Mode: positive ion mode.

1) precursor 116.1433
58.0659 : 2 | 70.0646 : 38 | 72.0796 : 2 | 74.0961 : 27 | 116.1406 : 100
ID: Losses from the precursor: C3H6 to 74.0961. Small ions: 74.0961 C4H12N+. No confident formula. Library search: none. It comes off at 0.4 min.

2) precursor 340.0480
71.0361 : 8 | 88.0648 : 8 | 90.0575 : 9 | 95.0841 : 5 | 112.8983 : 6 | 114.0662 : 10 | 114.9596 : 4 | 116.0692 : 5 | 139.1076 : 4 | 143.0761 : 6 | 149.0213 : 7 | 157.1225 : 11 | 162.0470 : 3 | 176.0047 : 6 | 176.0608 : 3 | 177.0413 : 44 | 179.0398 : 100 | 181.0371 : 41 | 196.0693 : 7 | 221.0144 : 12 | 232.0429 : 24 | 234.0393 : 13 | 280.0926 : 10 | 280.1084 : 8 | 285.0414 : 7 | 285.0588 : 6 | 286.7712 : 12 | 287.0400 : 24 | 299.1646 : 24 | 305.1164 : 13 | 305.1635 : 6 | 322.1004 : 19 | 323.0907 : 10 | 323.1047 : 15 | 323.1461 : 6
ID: Small ions: 114.0662 C4H8N3O+. No confident formula. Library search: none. It comes off at 0.4 min.

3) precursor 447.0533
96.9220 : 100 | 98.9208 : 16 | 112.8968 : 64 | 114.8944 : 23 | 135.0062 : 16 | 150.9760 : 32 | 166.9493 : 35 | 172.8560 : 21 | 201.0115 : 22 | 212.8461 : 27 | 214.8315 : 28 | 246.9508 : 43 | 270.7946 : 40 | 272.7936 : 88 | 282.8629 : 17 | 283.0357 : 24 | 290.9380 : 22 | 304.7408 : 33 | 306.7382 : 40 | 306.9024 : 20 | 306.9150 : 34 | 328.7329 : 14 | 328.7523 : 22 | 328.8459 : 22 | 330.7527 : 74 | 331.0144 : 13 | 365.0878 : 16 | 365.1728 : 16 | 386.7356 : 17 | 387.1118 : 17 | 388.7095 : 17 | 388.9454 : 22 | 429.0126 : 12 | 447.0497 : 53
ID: Likely inorganic or metal-containing ion. Confidence 0.65. It comes off at 0.4 min.

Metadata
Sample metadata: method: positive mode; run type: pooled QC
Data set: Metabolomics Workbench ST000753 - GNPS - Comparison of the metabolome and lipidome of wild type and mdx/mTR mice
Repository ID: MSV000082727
